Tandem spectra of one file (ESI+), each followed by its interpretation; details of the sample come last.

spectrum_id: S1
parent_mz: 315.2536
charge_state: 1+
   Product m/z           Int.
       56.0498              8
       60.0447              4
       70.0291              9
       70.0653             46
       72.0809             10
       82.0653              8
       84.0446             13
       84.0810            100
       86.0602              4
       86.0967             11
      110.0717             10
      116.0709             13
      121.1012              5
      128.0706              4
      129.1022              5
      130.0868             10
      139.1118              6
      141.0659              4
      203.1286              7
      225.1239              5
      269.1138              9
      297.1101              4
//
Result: Low-mass fragments fit 86.0967 C5H12N+, 84.0810 C5H10N+, 84.0446 C4H6NO+, 82.0653 C5H8N+, 72.0809 C4H10N+, 70.0653 C4H8N+, 70.0291 C3H4NO+, 56.0498 C3H6N+. Commonly read as 84.0810 (lysine or pipecolate immonium), 70.0653 (proline immonium), though other structures fit. Observed at 63 s.

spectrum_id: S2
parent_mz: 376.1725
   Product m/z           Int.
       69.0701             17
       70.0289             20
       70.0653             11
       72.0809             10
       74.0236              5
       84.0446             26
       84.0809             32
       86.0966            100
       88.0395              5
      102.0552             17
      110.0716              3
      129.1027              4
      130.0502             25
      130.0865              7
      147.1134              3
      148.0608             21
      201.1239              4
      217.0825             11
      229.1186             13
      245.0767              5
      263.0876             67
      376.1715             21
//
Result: [M+H]+ of C15H25N3O8; a weak lead is Ile-Asp-Glu, CCC(C)C(N)C(=O)NC(CC(=O)O)C(=O)NC(CCC(=O)O)C(=O)O or something close to it. Estimated probability 0.52. Observed at 64 s.
Fragment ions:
69.0701: C5H9+
70.0289: C3H4NO+
70.0653: C4H8N+
72.0809: C4H10N+
74.0236: C2H4NO2+
84.0446: C4H6NO+
84.0809: C5H10N+
86.0966: C5H12N+
88.0395: C3H6NO2+
102.0552: C4H8NO2+
130.0502: C5H8NO3+
130.0865: C6H12NO2+
148.0608: C5H10NO4+
217.0825: C8H13N2O5+
229.1186: C10H17N2O4+
245.0767: C9H13N2O6+
263.0876: C9H15N2O7+
376.1715: C15H26N3O8+ (precursor)
Possible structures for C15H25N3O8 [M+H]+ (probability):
Ile-Asp-Glu, CCC(C)C(N)C(=O)NC(CC(=O)O)C(=O)NC(CCC(=O)O)C(=O)O: 0.31
Leu-Asp-Glu, CC(C)CC(N)C(=O)NC(CC(=O)O)C(=O)NC(CCC(=O)O)C(=O)O: 0.05
not listed: 0.64

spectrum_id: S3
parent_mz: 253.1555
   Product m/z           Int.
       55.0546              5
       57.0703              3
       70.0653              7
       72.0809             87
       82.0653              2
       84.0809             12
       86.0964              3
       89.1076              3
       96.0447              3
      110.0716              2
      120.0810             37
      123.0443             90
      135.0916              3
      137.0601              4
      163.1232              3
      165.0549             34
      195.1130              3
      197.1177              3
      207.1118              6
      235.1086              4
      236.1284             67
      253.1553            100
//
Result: Tentatively N-(4-aminobutyl)-3-(3,4-dihydroxyphenyl)propanimidic acid, NCCCCNC(=O)CCc1ccc(O)c(O)c1 (C13H20N2O3, [M+H]+). Estimated probability 0.53. Observed at 70 s.
Fragment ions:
55.0546: C4H7+
70.0653: C4H8N+
72.0809: C4H10N+
84.0809: C5H10N+
120.0810: C8H10N+
123.0443: C7H7O2+
137.0601: C8H9O2+
165.0549: C9H9O3+ (C4H12N2 lost)
236.1284: C13H18NO3+ (NH3 lost)
253.1553: C13H21N2O3+ (precursor)
Possible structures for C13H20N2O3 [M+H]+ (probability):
N-(4-aminobutyl)-3-(3,4-dihydroxyphenyl)propanimidic acid, NCCCCNC(=O)CCc1ccc(O)c(O)c1: 0.53
not listed: 0.47

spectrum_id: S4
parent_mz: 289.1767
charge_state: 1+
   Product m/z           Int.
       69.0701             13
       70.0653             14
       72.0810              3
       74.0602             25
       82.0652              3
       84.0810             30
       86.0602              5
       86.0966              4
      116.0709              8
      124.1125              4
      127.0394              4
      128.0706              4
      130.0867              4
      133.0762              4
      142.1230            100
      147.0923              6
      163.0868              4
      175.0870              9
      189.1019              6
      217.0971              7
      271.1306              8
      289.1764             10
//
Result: C13H25N2O5+; most likely C13H24N2O5 as [M+H]+. No structure assigned. Estimated probability 0.81. Observed at 79 s.
Fragment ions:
69.0701: C5H9+
70.0653: C4H8N+
74.0602: C3H8NO+
84.0810: C5H10N+
86.0602: C4H8NO+
116.0709: C5H10NO2+
127.0394: C6H7O3+
133.0762: C8H9N2+
142.1230: C8H16NO+
147.0923: C9H11N2+
175.0870: C10H11N2O+
189.1019: C11H13N2O+
289.1764: C13H25N2O5+ (precursor)

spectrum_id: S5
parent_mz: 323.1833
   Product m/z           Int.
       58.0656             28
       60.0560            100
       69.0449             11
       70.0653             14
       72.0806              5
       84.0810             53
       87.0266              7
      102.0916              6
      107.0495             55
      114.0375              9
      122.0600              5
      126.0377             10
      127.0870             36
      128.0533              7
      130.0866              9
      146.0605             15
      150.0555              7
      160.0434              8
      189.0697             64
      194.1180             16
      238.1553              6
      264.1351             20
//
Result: Low-mass fragments fit 84.0810 C5H10N+, 70.0653 C4H8N+, 69.0449 C3H5N2+, 58.0656 C3H8N+. Commonly read as 84.0810 (lysine or pipecolate immonium), though other structures fit. Observed at 79 s.

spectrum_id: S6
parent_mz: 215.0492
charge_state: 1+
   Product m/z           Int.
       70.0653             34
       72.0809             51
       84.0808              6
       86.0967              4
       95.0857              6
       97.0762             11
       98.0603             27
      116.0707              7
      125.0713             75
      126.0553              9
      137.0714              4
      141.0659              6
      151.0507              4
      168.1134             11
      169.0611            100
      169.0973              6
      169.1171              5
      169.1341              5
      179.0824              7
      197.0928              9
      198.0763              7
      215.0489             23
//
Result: Best ion formula, uncertain: C8H11N2O3S+. This spectrum alone may not be enough to confirm it. Estimated probability 0.66. Observed at 85 s.
Fragment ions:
70.0653: C4H8N+
84.0808: C5H10N+
95.0857: C7H11+
97.0762: C5H9N2+
98.0603: C5H8NO+
116.0707: C5H10NO2+ (C3HNOS lost)
125.0713: C6H9N2O+ (C2H2O2S lost)
126.0553: C6H8NO2+ (C2H3NOS lost)
137.0714: C7H9N2O+ (CH2O2S lost)
141.0659: C6H9N2O2+ (C2H2OS lost)
169.0611: C7H9N2O3+ (CH2S lost)
215.0489: C8H11N2O3S+ (precursor)

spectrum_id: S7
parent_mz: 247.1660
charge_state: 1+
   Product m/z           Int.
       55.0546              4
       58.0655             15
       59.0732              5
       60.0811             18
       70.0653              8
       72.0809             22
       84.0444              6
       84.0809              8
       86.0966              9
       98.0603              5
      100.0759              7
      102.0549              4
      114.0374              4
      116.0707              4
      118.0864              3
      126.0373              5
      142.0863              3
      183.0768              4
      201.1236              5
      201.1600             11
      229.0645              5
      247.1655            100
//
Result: Best ion formula, uncertain: C11H23N2O4+. Estimated probability 0.83. Observed at 88 s.
Fragment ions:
55.0546: C4H7+
58.0655: C3H8N+
60.0811: C3H10N+
70.0653: C4H8N+
72.0809: C4H10N+
84.0444: C4H6NO+
84.0809: C5H10N+
86.0966: C5H12N+
98.0603: C5H8NO+
100.0759: C5H10NO+
102.0549: C4H8NO2+
116.0707: C5H10NO2+
118.0864: C5H12NO2+
142.0863: C7H12NO2+
201.1236: C9H17N2O3+ (C2H6O lost)
201.1600: C10H21N2O2+ (CH2O2 lost)
247.1655: C11H23N2O4+ (precursor)
Possible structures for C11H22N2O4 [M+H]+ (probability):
Lapstatin, CC(C)C(NC(=O)C(O)C(N)C(C)C)C(=O)O: 0.12
not listed: 0.88

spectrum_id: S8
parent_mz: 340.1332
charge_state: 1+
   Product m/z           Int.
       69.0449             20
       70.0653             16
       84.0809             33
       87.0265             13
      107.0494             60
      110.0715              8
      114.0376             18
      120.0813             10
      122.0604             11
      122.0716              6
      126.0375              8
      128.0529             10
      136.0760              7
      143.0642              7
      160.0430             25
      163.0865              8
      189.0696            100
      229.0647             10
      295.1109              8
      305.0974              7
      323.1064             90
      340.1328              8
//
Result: Tentatively CC1(C)SC(CNC(=O)C(N)c2ccc(O)cc2)NC1C(=O)O (C15H21N3O4S, [M+H]+). Estimated probability 0.67. Observed at 89 s.
Fragment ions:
69.0449: C3H5N2+
70.0653: C4H8N+
84.0809: C5H10N+
87.0265: C4H7S+
107.0494: C7H7O+
110.0715: C5H8N3+
114.0376: C5H8NS+
120.0813: C8H10N+
122.0604: C7H8NO+
122.0716: C6H8N3+
126.0375: C6H8NS+
128.0529: C6H10NS+
136.0760: C8H10NO+
143.0642: C6H11N2S+
160.0430: C6H10NO2S+
163.0865: C9H11N2O+
189.0696: C7H13N2O2S+
229.0647: C9H13N2O3S+
295.1109: C14H19N2O3S+ (CH3NO lost)
305.0974: C15H17N2O3S+ (H2O + NH3 lost)
323.1064: C15H19N2O4S+ (NH3 lost)
340.1328: C15H22N3O4S+ (precursor)
Possible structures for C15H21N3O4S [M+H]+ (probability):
CC1(C)SC(CNC(=O)C(N)c2ccc(O)cc2)NC1C(=O)O: 0.67
not listed: 0.33

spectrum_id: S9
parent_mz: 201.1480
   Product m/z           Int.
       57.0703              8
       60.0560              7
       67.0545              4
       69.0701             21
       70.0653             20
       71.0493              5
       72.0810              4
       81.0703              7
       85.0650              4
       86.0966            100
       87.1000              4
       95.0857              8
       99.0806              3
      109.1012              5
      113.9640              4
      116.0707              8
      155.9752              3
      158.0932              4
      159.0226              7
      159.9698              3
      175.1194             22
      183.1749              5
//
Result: Low-mass fragments fit 95.0857 C7H11+, 81.0703 C6H9+, 69.0701 C5H9+, 57.0703 C4H9+. Observed at 96 s.

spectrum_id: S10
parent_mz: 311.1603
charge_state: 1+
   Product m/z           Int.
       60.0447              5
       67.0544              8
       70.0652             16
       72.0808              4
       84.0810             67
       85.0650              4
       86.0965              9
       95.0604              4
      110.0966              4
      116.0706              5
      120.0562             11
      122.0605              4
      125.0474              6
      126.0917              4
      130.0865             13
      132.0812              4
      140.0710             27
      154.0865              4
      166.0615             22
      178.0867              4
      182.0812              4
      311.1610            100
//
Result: C15H23N2O5+; most likely C15H22N2O5 as [M+H]+. No structure assigned. This scan alone may not settle the call. Estimated probability 0.82. Observed at 100 s.
Fragment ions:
60.0447: C2H6NO+
67.0544: C5H7+
70.0652: C4H8N+
72.0808: C4H10N+
84.0810: C5H10N+
85.0650: C5H9O+
86.0965: C5H12N+
95.0604: C5H7N2+
110.0966: C7H12N+
116.0706: C5H10NO2+
122.0605: C7H8NO+
126.0917: C7H12NO+
130.0865: C6H12NO2+
132.0812: C9H10N+
140.0710: C7H10NO2+
154.0865: C8H12NO2+
178.0867: C10H12NO2+
182.0812: C9H12NO3+
311.1610: C15H23N2O5+ (precursor)

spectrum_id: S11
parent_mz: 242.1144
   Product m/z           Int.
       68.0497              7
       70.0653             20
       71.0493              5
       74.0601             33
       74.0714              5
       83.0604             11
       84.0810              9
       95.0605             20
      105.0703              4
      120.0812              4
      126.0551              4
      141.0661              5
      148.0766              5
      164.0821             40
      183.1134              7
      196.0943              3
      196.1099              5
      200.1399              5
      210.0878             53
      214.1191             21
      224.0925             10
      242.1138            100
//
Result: C10H16N3O4+; most likely C10H15N3O4 as [M+H]+. No structure assigned. Estimated probability 0.82. Observed at 103 s.
Fragment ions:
68.0497: C4H6N+
70.0653: C4H8N+
71.0493: C4H7O+
74.0601: C3H8NO+
83.0604: C4H7N2+
84.0810: C5H10N+
95.0605: C5H7N2+
105.0703: C8H9+
120.0812: C8H10N+
126.0551: C6H8NO2+
141.0661: C6H9N2O2+
148.0766: C9H10NO+ (CH6N2O3 lost)
164.0821: C8H10N3O+ (C2H6O3 lost)
183.1134: C9H15N2O2+ (CHNO2 lost)
210.0878: C9H12N3O3+ (CH4O lost)
214.1191: C9H16N3O3+ (CO lost)
242.1138: C10H16N3O4+ (precursor)
Possible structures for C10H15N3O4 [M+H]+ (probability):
COCC(NC(=O)C1CCCN1C#N)C(=O)O (in silico): 0.08
2-imino-3-methylene-5-(carboxy-threoninyl)pyrrolidine, C=C1CC(C(=O)NC(C(=O)O)C(C)O)NC1=N: 0.04
not listed: 0.88

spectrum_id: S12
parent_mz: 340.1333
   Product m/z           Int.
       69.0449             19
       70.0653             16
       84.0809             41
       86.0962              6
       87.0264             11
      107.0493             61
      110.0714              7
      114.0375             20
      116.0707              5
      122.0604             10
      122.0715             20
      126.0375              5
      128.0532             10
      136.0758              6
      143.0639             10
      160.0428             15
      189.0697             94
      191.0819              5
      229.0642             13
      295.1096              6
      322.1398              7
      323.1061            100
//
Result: Tentatively CC1(C)SC(CNC(=O)C(N)c2ccc(O)cc2)NC1C(=O)O (C15H21N3O4S, [M+H]+). Estimated probability 0.66. Observed at 120 s.
Fragment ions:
69.0449: C3H5N2+
70.0653: C4H8N+
84.0809: C5H10N+
86.0962: C5H12N+
87.0264: C4H7S+
107.0493: C7H7O+
110.0714: C5H8N3+
114.0375: C5H8NS+
116.0707: C5H10NO2+
122.0604: C7H8NO+
122.0715: C6H8N3+
126.0375: C6H8NS+
128.0532: C6H10NS+
136.0758: C8H10NO+
143.0639: C6H11N2S+
160.0428: C6H10NO2S+
189.0697: C7H13N2O2S+
191.0819: C10H11N2O2+
229.0642: C9H13N2O3S+
323.1061: C15H19N2O4S+ (NH3 lost)
Possible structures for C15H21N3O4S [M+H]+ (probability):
CC1(C)SC(CNC(=O)C(N)c2ccc(O)cc2)NC1C(=O)O: 0.66
not listed: 0.34

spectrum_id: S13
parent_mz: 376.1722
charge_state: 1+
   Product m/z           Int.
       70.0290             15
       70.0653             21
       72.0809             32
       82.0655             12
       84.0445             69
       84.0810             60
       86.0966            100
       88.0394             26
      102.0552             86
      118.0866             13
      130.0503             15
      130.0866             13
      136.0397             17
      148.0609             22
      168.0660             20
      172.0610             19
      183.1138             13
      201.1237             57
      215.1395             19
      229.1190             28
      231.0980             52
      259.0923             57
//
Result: C15H26N3O8+; most likely C15H25N3O8 as [M+H]+. No structure assigned. Estimated probability 0.81. Observed at 129 s.
Fragment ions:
70.0290: C3H4NO+
70.0653: C4H8N+
72.0809: C4H10N+
82.0655: C5H8N+
84.0445: C4H6NO+
84.0810: C5H10N+
86.0966: C5H12N+
88.0394: C3H6NO2+
102.0552: C4H8NO2+
118.0866: C5H12NO2+
130.0503: C5H8NO3+
130.0866: C6H12NO2+
136.0397: C7H6NO2+
148.0609: C5H10NO4+
168.0660: C8H10NO3+
172.0610: C7H10NO4+
183.1138: C9H15N2O2+
201.1237: C9H17N2O3+
215.1395: C10H19N2O3+
229.1190: C10H17N2O4+
231.0980: C9H15N2O5+
259.0923: C10H15N2O6+
Possible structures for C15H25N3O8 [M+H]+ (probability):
Glu-Glu-Val, CC(C)C(NC(=O)C(CCC(=O)O)NC(=O)C(N)CCC(=O)O)C(=O)O: 0.09
Val-Glu-Glu, CC(C)C(N)C(=O)NC(CCC(=O)O)C(=O)NC(CCC(=O)O)C(=O)O: 0.08
Leu-Asp-Glu, CC(C)CC(N)C(=O)NC(CC(=O)O)C(=O)NC(CCC(=O)O)C(=O)O: 0.06
Glu-Asp-Leu, CC(C)CC(NC(=O)C(CC(=O)O)NC(=O)C(N)CCC(=O)O)C(=O)O: 0.06
Glu-Val-Glu, CC(C)C(NC(=O)C(N)CCC(=O)O)C(=O)NC(CCC(=O)O)C(=O)O: 0.05
not listed: 0.66

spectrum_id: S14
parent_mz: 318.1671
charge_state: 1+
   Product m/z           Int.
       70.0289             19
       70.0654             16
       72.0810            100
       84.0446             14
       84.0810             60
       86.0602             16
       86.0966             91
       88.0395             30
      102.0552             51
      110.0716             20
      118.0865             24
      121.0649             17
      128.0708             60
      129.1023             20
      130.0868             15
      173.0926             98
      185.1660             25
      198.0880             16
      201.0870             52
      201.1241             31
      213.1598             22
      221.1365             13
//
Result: C13H24N3O6+; most likely C13H23N3O6 as [M+H]+. No structure assigned. Estimated probability 0.79. Observed at 133 s.
Fragment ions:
70.0289: C3H4NO+
70.0654: C4H8N+
72.0810: C4H10N+
84.0446: C4H6NO+
84.0810: C5H10N+
86.0602: C4H8NO+
86.0966: C5H12N+
88.0395: C3H6NO2+
102.0552: C4H8NO2+
110.0716: C5H8N3+
118.0865: C5H12NO2+
121.0649: C8H9O+
128.0708: C6H10NO2+
129.1023: C6H13N2O+
130.0868: C6H12NO2+
173.0926: C7H13N2O3+
185.1660: C10H21N2O+
198.0880: C8H12N3O3+
201.0870: C8H13N2O4+
201.1241: C9H17N2O3+
213.1598: C11H21N2O2+
Possible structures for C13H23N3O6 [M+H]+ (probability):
Ala-Glu-Val, CC(N)C(=O)NC(CCC(=O)O)C(=O)NC(C(=O)O)C(C)C: 0.14
Glu-Ala-Val, CC(NC(=O)C(N)CCC(=O)O)C(=O)NC(C(=O)O)C(C)C: 0.05
Val-Glu-Ala, CC(NC(=O)C(CCC(=O)O)NC(=O)C(N)C(C)C)C(=O)O: 0.05
CCCC(NC(=O)C(CCC(=O)O)NC(=O)C(C)N)C(=O)O (in silico): 0.03
not listed: 0.73

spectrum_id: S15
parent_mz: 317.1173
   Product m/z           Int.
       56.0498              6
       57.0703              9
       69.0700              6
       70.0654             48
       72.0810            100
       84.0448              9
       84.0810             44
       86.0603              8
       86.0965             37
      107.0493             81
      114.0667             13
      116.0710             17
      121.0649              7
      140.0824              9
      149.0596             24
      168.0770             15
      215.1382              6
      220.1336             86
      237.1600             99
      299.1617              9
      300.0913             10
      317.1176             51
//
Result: C13H21N2O5S+; most likely C13H20N2O5S as [M+H]+. No structure assigned. Estimated probability 0.82. Observed at 134 s.
Fragment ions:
56.0498: C3H6N+
57.0703: C4H9+
69.0700: C5H9+
70.0654: C4H8N+
72.0810: C4H10N+
84.0448: C4H6NO+
84.0810: C5H10N+
86.0603: C4H8NO+
86.0965: C5H12N+
107.0493: C7H7O+
116.0710: C5H10NO2+
121.0649: C8H9O+
149.0596: C9H9O2+
215.1382: C10H19N2O3+
220.1336: C13H18NO2+ (H3NO3S lost)
237.1600: C13H21N2O2+ (SO3 lost)
300.0913: C13H18NO5S+ (NH3 lost)
317.1176: C13H21N2O5S+ (precursor)
Possible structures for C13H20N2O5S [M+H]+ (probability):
NCCCCNC(=O)CCc1ccc(OS(=O)(=O)O)cc1 (in silico): 0.19
not listed: 0.81

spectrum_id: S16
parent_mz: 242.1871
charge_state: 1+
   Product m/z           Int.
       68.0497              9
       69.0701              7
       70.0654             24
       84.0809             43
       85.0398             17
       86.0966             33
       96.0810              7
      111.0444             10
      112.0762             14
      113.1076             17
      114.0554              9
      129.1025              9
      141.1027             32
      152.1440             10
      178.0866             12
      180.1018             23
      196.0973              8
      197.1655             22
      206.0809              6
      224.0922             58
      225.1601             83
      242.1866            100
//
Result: Best ion formula, uncertain: C12H24N3O2+. Estimated probability 0.65. Observed at 140 s.
Fragment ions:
68.0497: C4H6N+
69.0701: C5H9+
70.0654: C4H8N+
84.0809: C5H10N+
85.0398: C3H5N2O+
86.0966: C5H12N+
96.0810: C6H10N+
111.0444: C6H7O2+
112.0762: C6H10NO+
113.1076: C6H13N2+
114.0554: C5H8NO2+
129.1025: C6H13N2O+
141.1027: C7H13N2O+
152.1440: C10H18N+ (C2H6N2O2 lost)
197.1655: C11H21N2O+ (CH3NO lost)
225.1601: C12H21N2O2+ (NH3 lost)
242.1866: C12H24N3O2+ (precursor)
Possible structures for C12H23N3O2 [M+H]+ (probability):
3-(4-aminobutyl)-6-(2-methylpropyl)piperazine-2,5-dione, CC(C)CC1NC(=O)C(CCCCN)NC1=O: 0.10
not listed: 0.90

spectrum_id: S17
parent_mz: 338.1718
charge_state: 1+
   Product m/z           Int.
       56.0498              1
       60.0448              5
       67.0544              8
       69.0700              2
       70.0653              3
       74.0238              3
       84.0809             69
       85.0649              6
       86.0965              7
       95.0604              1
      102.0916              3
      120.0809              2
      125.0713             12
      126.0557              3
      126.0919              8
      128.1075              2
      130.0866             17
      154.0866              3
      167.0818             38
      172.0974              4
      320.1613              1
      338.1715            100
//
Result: Best ion formula, uncertain: C16H24N3O5+. Estimated probability 0.72. Observed at 148 s.
Fragment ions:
60.0448: C2H6NO+
67.0544: C5H7+
70.0653: C4H8N+
84.0809: C5H10N+
85.0649: C5H9O+
86.0965: C5H12N+
125.0713: C6H9N2O+
126.0919: C7H12NO+
130.0866: C6H12NO2+
167.0818: C8H11N2O2+
172.0974: C8H14NO3+
338.1715: C16H24N3O5+ (precursor)

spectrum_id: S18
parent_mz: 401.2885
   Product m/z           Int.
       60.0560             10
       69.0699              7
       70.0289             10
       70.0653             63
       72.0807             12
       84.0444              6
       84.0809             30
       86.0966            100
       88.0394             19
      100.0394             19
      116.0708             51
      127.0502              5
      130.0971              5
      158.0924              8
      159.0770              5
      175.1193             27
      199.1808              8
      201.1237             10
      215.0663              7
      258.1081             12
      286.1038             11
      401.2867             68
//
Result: [M+H]+ of C18H36N6O4; probably isoleucylleucylarginine, CCC(C)C(N)C(=O)NC(CC(C)C)C(=O)NC(CCCN=C(N)N)C(=O)O or a near isomer. Likely class: Polypeptides. Estimated probability 0.89. Observed at 164 s.
Fragment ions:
69.0699: C5H9+
70.0289: C3H4NO+
70.0653: C4H8N+
72.0807: C4H10N+
84.0444: C4H6NO+
84.0809: C5H10N+
86.0966: C5H12N+
88.0394: C3H6NO2+
100.0394: C4H6NO2+
116.0708: C5H10NO2+
127.0502: C5H7N2O2+
130.0971: C5H12N3O+
158.0924: C6H12N3O2+
159.0770: C6H11N2O3+
175.1193: C6H15N4O2+
199.1808: C11H23N2O+
201.1237: C9H17N2O3+
401.2867: C18H37N6O4+ (precursor)
Possible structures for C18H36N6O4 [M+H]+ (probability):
leucylleucylarginine, CC(C)CC(N)C(=O)NC(CC(C)C)C(=O)NC(CCCN=C(N)N)C(=O)O: 0.30
isoleucylleucylarginine, CCC(C)C(N)C(=O)NC(CC(C)C)C(=O)NC(CCCN=C(N)N)C(=O)O: 0.04
leucylisoleucylarginine, CCC(C)C(NC(=O)C(N)CC(C)C)C(=O)NC(CCCN=C(N)N)C(=O)O: 0.03
not listed: 0.63

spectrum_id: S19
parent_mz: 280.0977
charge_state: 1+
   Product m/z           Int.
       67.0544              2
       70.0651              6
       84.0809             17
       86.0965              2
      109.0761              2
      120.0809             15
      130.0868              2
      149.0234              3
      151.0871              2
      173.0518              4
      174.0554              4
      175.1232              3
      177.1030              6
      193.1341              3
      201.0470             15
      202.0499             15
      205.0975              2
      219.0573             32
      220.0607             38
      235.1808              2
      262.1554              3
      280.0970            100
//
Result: Likely calcium adduct ion: CaC11H18N3O3+. Estimated probability 0.67. Observed at 167 s.

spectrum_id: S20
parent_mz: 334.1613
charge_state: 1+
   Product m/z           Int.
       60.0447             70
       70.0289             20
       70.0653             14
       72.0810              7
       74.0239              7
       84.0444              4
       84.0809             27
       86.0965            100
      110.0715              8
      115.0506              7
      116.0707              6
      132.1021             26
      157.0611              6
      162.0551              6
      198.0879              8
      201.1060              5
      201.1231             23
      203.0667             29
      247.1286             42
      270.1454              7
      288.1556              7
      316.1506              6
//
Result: [M+H]+ of C13H23N3O7; a weak lead is Ser-Asp-Ile, CCC(C)C(NC(=O)C(CC(=O)O)NC(=O)C(N)CO)C(=O)O or something close to it. Estimated probability 0.51. Observed at 167 s.
Fragment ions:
60.0447: C2H6NO+
70.0289: C3H4NO+
70.0653: C4H8N+
72.0810: C4H10N+
74.0239: C2H4NO2+
84.0444: C4H6NO+
84.0809: C5H10N+
86.0965: C5H12N+
110.0715: C5H8N3+
115.0506: C4H7N2O2+
116.0707: C5H10NO2+
132.1021: C6H14NO2+
157.0611: C6H9N2O3+
162.0551: C9H8NO2+
198.0879: C8H12N3O3+
201.1231: C9H17N2O3+
203.0667: C7H11N2O5+
247.1286: C10H19N2O5+ (C3H5NO2 lost)
270.1454: C12H20N3O4+ (CH2O2 + H2O lost)
288.1556: C12H22N3O5+ (CH2O2 lost)
316.1506: C13H22N3O6+ (H2O lost)
Possible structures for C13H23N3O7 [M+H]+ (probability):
Ser-Asp-Ile, CCC(C)C(NC(=O)C(CC(=O)O)NC(=O)C(N)CO)C(=O)O: 0.06
Ser-Asp-Leu, CC(C)CC(NC(=O)C(CC(=O)O)NC(=O)C(N)CO)C(=O)O: 0.05
not listed: 0.89

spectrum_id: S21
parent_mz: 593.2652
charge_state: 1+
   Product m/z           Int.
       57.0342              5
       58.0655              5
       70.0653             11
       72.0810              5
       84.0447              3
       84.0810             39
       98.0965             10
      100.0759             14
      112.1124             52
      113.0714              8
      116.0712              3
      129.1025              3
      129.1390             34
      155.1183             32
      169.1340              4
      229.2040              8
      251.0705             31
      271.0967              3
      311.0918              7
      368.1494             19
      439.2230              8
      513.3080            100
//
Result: Best ion formula, uncertain: C28H41N4O8S+. Estimated probability 0.53. Observed at 169 s.
Fragment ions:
57.0342: C3H5O+
58.0655: C3H8N+
70.0653: C4H8N+
72.0810: C4H10N+
84.0810: C5H10N+
98.0965: C6H12N+
100.0759: C5H10NO+
112.1124: C7H14N+
113.0714: C5H9N2O+
129.1390: C7H17N2+
155.1183: C8H15N2O+
169.1340: C9H17N2O+
513.3080: C28H41N4O5+ (SO3 lost)

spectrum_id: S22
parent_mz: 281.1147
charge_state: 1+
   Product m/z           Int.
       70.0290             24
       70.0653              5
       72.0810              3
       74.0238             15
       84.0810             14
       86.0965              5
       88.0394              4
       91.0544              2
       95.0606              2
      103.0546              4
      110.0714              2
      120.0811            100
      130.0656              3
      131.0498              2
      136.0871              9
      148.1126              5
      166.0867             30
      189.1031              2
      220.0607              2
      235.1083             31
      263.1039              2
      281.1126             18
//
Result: [M+H]+ of C13H16N2O5; probably Asp-Phe, NC(CC(=O)O)C(=O)NC(Cc1ccccc1)C(=O)O or a near isomer. Estimated probability 0.71. Observed at 184 s.
Fragment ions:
70.0290: C3H4NO+
70.0653: C4H8N+
74.0238: C2H4NO2+
84.0810: C5H10N+
86.0965: C5H12N+
103.0546: C8H7+
120.0811: C8H10N+
148.1126: C10H14N+
166.0867: C9H12NO2+
235.1083: C12H15N2O3+ (CH2O2 lost)
281.1126: C13H17N2O5+ (precursor)
Possible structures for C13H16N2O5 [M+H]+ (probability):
Asp-Phe, NC(CC(=O)O)C(=O)NC(Cc1ccccc1)C(=O)O: 0.71
beta-aspartyl-phenylalanine, NC(CC(=O)NC(Cc1ccccc1)C(=O)O)C(=O)O: 0.09
not listed: 0.20

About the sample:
Species: Mus musculus
Instrument: Q Exactive
Strain: C57BL/6J
Method: Q Exactive
Material: feces
Dataset: Hyperglycemic Gut Antibiotic Resilience
